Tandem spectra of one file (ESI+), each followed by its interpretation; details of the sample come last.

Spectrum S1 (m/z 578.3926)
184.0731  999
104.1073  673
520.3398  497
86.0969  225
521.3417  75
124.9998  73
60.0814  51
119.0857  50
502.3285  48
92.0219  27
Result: Small ions: 104.1073 C5H14NO+, 86.0969 C5H12N+, 60.0814 C3H10N+. No confident formula. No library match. Observed at 3.4 min.

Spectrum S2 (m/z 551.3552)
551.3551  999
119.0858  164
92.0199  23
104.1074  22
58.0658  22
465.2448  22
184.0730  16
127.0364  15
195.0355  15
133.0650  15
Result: Tentative composition C29H52NaO8+. Another ion of the same compound would help confirm this. Observed at 3.4 min.
Fragment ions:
  119.0858: C9H11+
  127.0364: C4H8NaO3+
  133.0650: C9H9O+
  184.0730: C9H12O4+•
  551.3551: C29H52NaO8+ (precursor)

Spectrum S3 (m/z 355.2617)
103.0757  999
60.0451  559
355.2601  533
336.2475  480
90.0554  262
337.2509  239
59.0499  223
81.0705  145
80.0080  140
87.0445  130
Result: Tentative composition C19H35N2O4+. Observed at 3.4 min.
Fragment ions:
  59.0499: C3H7O+
  60.0451: C2H6NO+
  81.0705: C6H9+
  87.0445: C4H7O2+
  90.0554: C3H8NO2+
  103.0757: C5H11O2+
  355.2601: C19H35N2O4+ (precursor)

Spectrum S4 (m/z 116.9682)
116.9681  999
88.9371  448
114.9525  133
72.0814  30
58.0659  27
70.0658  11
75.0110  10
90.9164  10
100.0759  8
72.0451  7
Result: Likely inorganic or metal-containing ion. Observed at 3.4 min.

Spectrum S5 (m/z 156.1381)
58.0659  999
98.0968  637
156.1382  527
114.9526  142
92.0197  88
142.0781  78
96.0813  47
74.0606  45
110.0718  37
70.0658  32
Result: Tentatively Triacetonamine, CC1(C)CC(=O)CC(C)(C)N1 (C9H17NO, [M+H]+). Observed at 3.4 min.
Structure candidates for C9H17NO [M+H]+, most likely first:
  Triacetonamine, CC1(C)CC(=O)CC(C)(C)N1 (0.65)
  something else (0.35)
Fragment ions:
  58.0659: C3H8N+ (loss of C6H10O)
  74.0606: C3H8NO+ (loss of C6H10)
  96.0813: C6H10N+ (loss of C3H8O)
  98.0968: C6H12N+ (loss of C3H6O)
  156.1382: C9H18NO+ (precursor)

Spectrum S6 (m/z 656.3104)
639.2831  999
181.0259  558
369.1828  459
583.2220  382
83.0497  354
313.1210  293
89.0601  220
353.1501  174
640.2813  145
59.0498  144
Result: Small ions: 89.0601 C4H9O2+, 83.0497 C5H7O+, 59.0498 C3H7O+. No confident formula. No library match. Observed at 3.4 min.

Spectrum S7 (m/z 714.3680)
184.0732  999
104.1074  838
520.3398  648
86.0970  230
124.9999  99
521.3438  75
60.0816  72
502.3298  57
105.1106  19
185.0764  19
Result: Small ions: 104.1074 C5H14NO+, 86.0970 C5H12N+. No confident formula. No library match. Observed at 3.3 min.

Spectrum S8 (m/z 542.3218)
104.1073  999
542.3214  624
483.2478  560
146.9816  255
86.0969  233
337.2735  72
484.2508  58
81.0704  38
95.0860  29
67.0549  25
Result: Likely formula C26H50NO7P ([M+Na]+, ion C26H50NNaO7P+). Class: Glycerophospholipids. Observed at 3.4 min.
Fragment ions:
  86.0969: C5H12N+
  104.1073: C5H14NO+
  146.9816: C2H5NaO4P+
  542.3214: C26H50NNaO7P+ (precursor)

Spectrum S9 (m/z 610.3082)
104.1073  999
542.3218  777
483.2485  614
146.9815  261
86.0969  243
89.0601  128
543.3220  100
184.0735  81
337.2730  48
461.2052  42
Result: Small ions: 104.1073 C5H14NO+, 89.0601 C4H9O2+, 86.0969 C5H12N+. No confident formula. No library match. Observed at 3.4 min.

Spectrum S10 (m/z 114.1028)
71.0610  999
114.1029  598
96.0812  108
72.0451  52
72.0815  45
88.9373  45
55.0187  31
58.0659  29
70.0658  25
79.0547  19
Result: Likely formula C5H11N3 ([M+H]+, ion C5H12N3+). Observed at 3.4 min.
Fragment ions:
  71.0610: C3H7N2+ (loss of C2H5N)
  72.0815: C4H10N+ (loss of CH2N2)
  114.1029: C5H12N3+ (precursor)

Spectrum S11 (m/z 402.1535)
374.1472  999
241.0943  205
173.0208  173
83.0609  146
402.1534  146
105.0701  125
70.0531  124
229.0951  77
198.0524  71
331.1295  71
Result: Small ions: 105.0701 C8H9+, 83.0609 C4H7N2+. No confident formula. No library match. Observed at 3.4 min.

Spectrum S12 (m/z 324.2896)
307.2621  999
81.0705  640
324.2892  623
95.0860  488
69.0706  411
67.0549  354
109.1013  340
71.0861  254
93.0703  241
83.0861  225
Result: The ion is C20H38NO2+. Observed at 3.4 min.
Fragment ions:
  67.0549: C5H7+
  69.0706: C5H9+
  71.0861: C5H11+
  81.0705: C6H9+
  83.0861: C6H11+
  93.0703: C7H9+
  95.0860: C7H11+
  109.1013: C8H13+
  324.2892: C20H38NO2+ (precursor)

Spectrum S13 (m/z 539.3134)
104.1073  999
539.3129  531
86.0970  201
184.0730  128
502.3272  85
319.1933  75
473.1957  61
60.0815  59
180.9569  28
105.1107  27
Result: Small ions: 104.1073 C5H14NO+, 86.0970 C5H12N+, 60.0815 C3H10N+. No confident formula. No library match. Observed at 3.3 min.

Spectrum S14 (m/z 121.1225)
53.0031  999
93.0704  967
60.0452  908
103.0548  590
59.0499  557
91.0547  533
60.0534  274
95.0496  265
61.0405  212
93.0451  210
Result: No confident formula. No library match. Observed at 3.4 min.

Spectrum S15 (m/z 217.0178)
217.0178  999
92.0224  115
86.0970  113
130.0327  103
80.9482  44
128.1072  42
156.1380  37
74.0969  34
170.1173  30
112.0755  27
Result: No confident formula. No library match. Observed at 3.4 min.

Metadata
Species: Homo sapiens
Acquired on: Q-Exactive MS
Study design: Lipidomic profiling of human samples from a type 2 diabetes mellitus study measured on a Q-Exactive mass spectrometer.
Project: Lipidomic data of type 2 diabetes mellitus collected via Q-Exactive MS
